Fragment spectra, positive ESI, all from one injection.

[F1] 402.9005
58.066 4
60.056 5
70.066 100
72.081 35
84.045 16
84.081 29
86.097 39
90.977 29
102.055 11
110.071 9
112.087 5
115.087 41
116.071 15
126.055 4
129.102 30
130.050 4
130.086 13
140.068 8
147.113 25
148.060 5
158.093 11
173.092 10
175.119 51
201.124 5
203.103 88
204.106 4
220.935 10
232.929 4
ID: Small ions: 147.113 C6H15N2O2+, 116.071 C5H10NO2+, 115.087 C5H11N2O+, 102.055 C4H8NO2+, 86.097 C5H12N+, 84.081 C5H10N+, 84.045 C4H6NO+, 72.081 C4H10N+, 70.066 C4H8N+. Commonly read as 84.081 (lysine or pipecolate immonium), 84.045 (glutamate or glutamine fragment), 70.066 (proline immonium), though other structures fit. Formula: undetermined. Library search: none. Retention 0.3 min.

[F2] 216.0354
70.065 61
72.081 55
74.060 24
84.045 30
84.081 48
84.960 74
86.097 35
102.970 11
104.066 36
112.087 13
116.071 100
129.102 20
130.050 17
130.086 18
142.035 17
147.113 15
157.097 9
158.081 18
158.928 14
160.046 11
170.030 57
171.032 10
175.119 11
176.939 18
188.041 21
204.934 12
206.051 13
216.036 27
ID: Mass differences fit CO to 188.041, CH2O2 to 170.030, C2H2O3 to 142.035. Formula: undetermined. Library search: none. Retention 0.3 min.

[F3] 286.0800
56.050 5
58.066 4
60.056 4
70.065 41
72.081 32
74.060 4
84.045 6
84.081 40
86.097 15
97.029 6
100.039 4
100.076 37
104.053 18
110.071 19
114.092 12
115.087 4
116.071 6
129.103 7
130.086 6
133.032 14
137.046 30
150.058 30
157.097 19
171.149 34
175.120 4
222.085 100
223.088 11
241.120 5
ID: Small ions: 116.071 C5H10NO2+, 84.081 C5H10N+, 84.045 C4H6NO+, 72.081 C4H10N+, 70.065 C4H8N+. Commonly read as 84.081 (lysine or pipecolate immonium), 70.065 (proline immonium), though other structures fit. Formula: undetermined. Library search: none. Retention 0.3 min.

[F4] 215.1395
55.055 3
70.065 23 [C4H8N+ (loss of C6H11NO3)]
72.081 57 [C4H10N+ (loss of C6H9NO3)]
84.081 4
84.960 12
86.096 5 [C5H12N+ (loss of C5H7NO3)]
116.071 100 [C5H10NO2+ (loss of C5H9NO)]
117.074 6
127.087 4
128.951 7
146.962 3
157.026 5
158.928 4
176.938 4
197.092 5
206.070 5
215.140 15 [precursor]
ID: Likely Valylproline, CC(C)C(N)C(=O)N1CCCC1C(=O)O or a close isomer (C10H18N2O3, [M+H]+). Confidence 0.74. Retention 0.4 min.
Ranked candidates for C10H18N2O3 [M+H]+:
- Valylproline, CC(C)C(N)C(=O)N1CCCC1C(=O)O 0.74
- not listed 0.26

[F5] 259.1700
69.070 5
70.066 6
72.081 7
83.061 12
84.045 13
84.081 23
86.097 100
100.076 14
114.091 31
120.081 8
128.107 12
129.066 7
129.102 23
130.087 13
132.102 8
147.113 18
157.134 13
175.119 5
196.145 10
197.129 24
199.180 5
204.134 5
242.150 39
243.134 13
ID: Small ions: 86.097 C5H12N+, 84.081 C5H10N+, 83.061 C4H7N2+, 72.081 C4H10N+, 70.066 C4H8N+, 69.070 C5H9+. Commonly read as 86.097 (leucine or isoleucine immonium), 84.081 (lysine or pipecolate immonium), though other structures fit. Formula: undetermined. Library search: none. Retention 0.5 min.

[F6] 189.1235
60.045 5 [C2H6NO+ (loss of C6H11NO2)]
86.097 100 [C5H12N+ (loss of C3H5NO3)]
87.100 6
121.966 10
132.102 73 [C6H14NO2+ (loss of C2H3NO)]
133.105 6
143.118 38 [C7H15N2O+ (loss of CH2O2)]
144.121 5
164.983 14
165.982 7
166.981 17
ID: Likely formula C8H16N2O3 ([M+H]+, ion C8H17N2O3+). Class: Carboxylic acids and derivatives. This scan alone may not settle the call. Confidence 0.93. Retention 0.7 min.
Ranked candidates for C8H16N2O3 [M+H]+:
- Gly-Leu, CC(C)CC(NC(=O)CN)C(=O)O 0.19
- Gly-Ile, CCC(C)C(NC(=O)CN)C(=O)O 0.14
- not listed 0.67

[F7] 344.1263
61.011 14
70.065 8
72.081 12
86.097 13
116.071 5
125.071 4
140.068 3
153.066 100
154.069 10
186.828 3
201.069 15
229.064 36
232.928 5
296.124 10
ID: Mass differences fit CH4S to 296.124. Small ions: 86.097 C5H12N+, 72.081 C4H10N+, 70.065 C4H8N+. Candidate ion formulas, none certain: C14H22N3O5S+, score 0.12. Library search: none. Retention 1.5 min.

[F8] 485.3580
86.097 8 [C5H12N+]
102.091 100 [C5H12NO+]
210.893 4
280.735 4
302.195 8 [C15H28NO5+ (loss of C11H21NO)]
485.359 61 [precursor]
ID: Tentative composition C26H49N2O6+. Confidence 0.84. Retention 1.6 min.
Ranked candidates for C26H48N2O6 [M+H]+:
- CC1(C)CC(OC(=O)CCC(=O)OC2CC(C)(C)N(CCO)C(C)(C)C2)CC(C)(C)N1CCO 0.16
- CC1(C)CC(C(CC(=O)O)(C(=O)O)C2CC(C)(C)N(CCO)C(C)(C)C2)CC(C)(C)N1CCO 0.07
- CC(O)N1C(C)(C)CC(OC(=O)CCC(=O)OC2CC(C)(C)N(C(C)O)C(C)(C)C2)CC1(C)C 0.06
- CCON1C(C)(C)CC(OC(=O)CCC(=O)OC2CC(C)(C)N(OCC)C(C)(C)C2)CC1(C)C 0.05
- CC(O)N1C(C)(C)CC(C(CC(=O)O)(C(=O)O)C2CC(C)(C)N(C(C)O)C(C)(C)C2)CC1(C)C 0.03
- not listed 0.63

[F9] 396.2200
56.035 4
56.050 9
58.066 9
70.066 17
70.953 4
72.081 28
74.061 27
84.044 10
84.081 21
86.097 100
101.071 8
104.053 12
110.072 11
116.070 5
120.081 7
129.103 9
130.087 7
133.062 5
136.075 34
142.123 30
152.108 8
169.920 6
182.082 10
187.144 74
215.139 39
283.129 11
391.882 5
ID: Small ions: 152.108 C9H14NO+, 130.087 C6H12NO2+, 129.103 C6H13N2O+, 120.081 C8H10N+, 101.071 C4H9N2O+, 86.097 C5H12N+, 84.081 C5H10N+, 84.044 C4H6NO+, 74.061 C3H8NO+, 72.081 C4H10N+, 70.066 C4H8N+, 58.066 C3H8N+, 56.050 C3H6N+. Commonly read as 86.097 (leucine or isoleucine immonium), 84.081 (lysine or pipecolate immonium), 70.066 (proline immonium), though other structures fit. Formula: undetermined. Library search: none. Retention 1.9 min.

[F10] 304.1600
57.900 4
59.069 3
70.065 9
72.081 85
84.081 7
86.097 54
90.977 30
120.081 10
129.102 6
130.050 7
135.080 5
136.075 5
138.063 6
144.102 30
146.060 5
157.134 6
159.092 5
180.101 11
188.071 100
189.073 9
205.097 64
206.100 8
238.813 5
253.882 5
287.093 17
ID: Small ions: 159.092 C10H11N2+, 86.097 C5H12N+, 84.081 C5H10N+, 72.081 C4H10N+, 70.065 C4H8N+. Commonly read as 86.097 (leucine or isoleucine immonium), though other structures fit. Formula: undetermined. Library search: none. Retention 2.0 min.

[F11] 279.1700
57.070 6 [C4H9+]
69.071 6 [C5H9+]
71.050 20 [C4H7O+]
80.948 27
84.081 8 [C5H10N+ (loss of C10H13NO3)]
85.065 18 [C5H9O+ (loss of C10H14N2O2)]
86.097 100 [C5H12N+ (loss of C10H11NO3)]
87.100 5
109.101 9 [C8H13+ (loss of C7H10N2O3)]
109.954 5
120.081 56 [C8H10N+ (loss of C7H13NO3)]
133.101 22 [C10H13+ (loss of C5H10N2O3)]
149.023 40 [C8H5O3+ (loss of C7H18N2)]
151.112 26 [C10H15O+ (loss of C5H8N2O2)]
166.086 7 [C9H12NO2+ (loss of C6H11NO)]
166.867 5
169.122 35 [C10H17O2+ (loss of C5H6N2O)]
200.919 7
204.045 6
213.923 6
228.913 6
256.805 6
256.909 7
ID: Likely H-Leu-Phe-OH, CC(C)CC(N)C(=O)NC(Cc1ccccc1)C(=O)O or a close isomer (C15H22N2O3, [M+H]+). Class: Carboxylic acids and derivatives. Confidence 0.72. Retention 2.3 min.
Ranked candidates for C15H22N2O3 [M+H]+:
- H-Leu-Phe-OH, CC(C)CC(N)C(=O)NC(Cc1ccccc1)C(=O)O 0.26
- H-Ile-Phe, CCC(C)C(N)C(=O)NC(Cc1ccccc1)C(=O)O 0.10
- not listed 0.64

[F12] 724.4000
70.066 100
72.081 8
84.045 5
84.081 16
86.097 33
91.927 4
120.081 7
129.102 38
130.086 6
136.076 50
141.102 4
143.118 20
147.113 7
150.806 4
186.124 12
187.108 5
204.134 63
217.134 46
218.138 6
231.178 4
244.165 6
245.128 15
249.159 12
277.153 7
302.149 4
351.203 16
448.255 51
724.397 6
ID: Small ions: 147.113 C6H15N2O2+, 120.081 C8H10N+, 86.097 C5H12N+, 84.081 C5H10N+, 84.045 C4H6NO+, 72.081 C4H10N+, 70.066 C4H8N+. Commonly read as 86.097 (leucine or isoleucine immonium), 84.081 (lysine or pipecolate immonium), 70.066 (proline immonium), though other structures fit. Formula: undetermined. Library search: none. Retention 2.3 min.

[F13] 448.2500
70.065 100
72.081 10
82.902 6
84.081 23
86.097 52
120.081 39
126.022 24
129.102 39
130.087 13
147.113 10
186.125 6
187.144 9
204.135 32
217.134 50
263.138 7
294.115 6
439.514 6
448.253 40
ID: Small ions: 147.113 C6H15N2O2+, 130.087 C6H12NO2+, 120.081 C8H10N+, 86.097 C5H12N+, 84.081 C5H10N+, 72.081 C4H10N+, 70.065 C4H8N+. Commonly read as 120.081 (phenylalanine immonium), 86.097 (leucine or isoleucine immonium), 84.081 (lysine or pipecolate immonium), though other structures fit. Formula: undetermined. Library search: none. Retention 2.4 min.

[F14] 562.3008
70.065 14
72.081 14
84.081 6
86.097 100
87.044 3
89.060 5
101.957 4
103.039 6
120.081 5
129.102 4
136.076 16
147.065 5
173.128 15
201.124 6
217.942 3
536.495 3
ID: Small ions: 120.081 C8H10N+, 103.039 C4H7O3+, 86.097 C5H12N+, 84.081 C5H10N+, 72.081 C4H10N+, 70.065 C4H8N+. Commonly read as 86.097 (leucine or isoleucine immonium), though other structures fit. Formula: undetermined. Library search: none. Retention 2.4 min.

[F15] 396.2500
72.081 8 [C4H10N+]
84.045 2 [C4H6NO+]
86.097 10 [C5H12N+]
87.044 3 [C4H7O2+]
95.060 4 [C5H7N2+]
107.085 2 [C8H11+]
110.071 34 [C5H8N3+]
112.087 2 [C5H10N3+]
113.060 2 [C6H9O2+]
120.081 3 [C8H10N+]
121.065 2 [C8H9O+]
136.075 4 [C8H10NO+]
142.862 2
156.077 17 [C6H10N3O2+]
169.889 2
336.410 2
350.243 20 [C19H32N3O3+ (loss of CH2O2)]
351.249 4
389.764 2
396.249 100 [precursor]
ID: Likely formula C20H33N3O5 ([M+H]+, ion C20H34N3O5+). Class: Carboxylic acids and derivatives. Confidence 0.87. Retention 2.9 min.
Ranked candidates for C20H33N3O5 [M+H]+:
- O=C(O)CCCCCCCCCCCCC(=O)NC(Cc1cnc[nH]1)C(=O)O (in silico) 0.15
- CCCCCCCCCCOC(=O)CCC(=O)NC(Cc1cnc[nH]1)C(=O)O (in silico) 0.03
- not listed 0.82

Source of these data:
Sample origin: Mus musculus
Mass spectrometer: Q Exactive
Preparation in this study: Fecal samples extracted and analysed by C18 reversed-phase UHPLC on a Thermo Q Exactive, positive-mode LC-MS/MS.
Sample: strain: C57BL/6N; material: feces; treatment: sleep disruption; method: C18 RP UHPLC, Q Exactive, positive mode; latitude and longitude as deposited: 42.06 N, 87.67 W; time: day 4 of sleep disruption; medium: high-fat diet
Study: ONR MouseStudy
